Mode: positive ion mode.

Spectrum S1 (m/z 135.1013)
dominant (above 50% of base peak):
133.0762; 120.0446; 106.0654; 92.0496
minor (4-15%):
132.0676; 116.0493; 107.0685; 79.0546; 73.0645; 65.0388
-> Likely formula C6H14O3 ([M+H]+, ion C6H15O3+). Some main peaks are unassigned, so the spectrum may be mixed. Eluted at 5.4 min.

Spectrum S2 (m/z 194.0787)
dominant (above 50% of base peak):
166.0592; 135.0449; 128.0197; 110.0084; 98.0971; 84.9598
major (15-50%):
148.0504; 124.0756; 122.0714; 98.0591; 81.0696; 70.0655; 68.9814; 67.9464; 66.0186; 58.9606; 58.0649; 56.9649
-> By mass alone: 98.0971 C6H12N+, 81.0696 C6H9+, 70.0655 C4H8N+, 58.0649 C3H8N+. Often a marker: 70.0655 (proline immonium); isomers are possible. No confident formula. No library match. Eluted at 5.2 min.

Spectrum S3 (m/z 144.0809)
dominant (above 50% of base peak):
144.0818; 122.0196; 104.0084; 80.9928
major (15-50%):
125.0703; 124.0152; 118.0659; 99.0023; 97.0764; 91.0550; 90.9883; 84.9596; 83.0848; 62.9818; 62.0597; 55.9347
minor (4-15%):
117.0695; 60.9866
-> Best ion formula, uncertain: C10H10N+. Some main peaks are unassigned, so the spectrum may be mixed. Eluted at 5.3 min.

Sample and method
Source: Pseudomonas aurantiaca
MS platform: maXis
Preparation in this study: Cultures grown in DMBgly, KsB, MM9 or R4 media; extracts analysed by LC-MS/MS on a maXis qTOF.
Sample: strain: PB-St2
Dataset: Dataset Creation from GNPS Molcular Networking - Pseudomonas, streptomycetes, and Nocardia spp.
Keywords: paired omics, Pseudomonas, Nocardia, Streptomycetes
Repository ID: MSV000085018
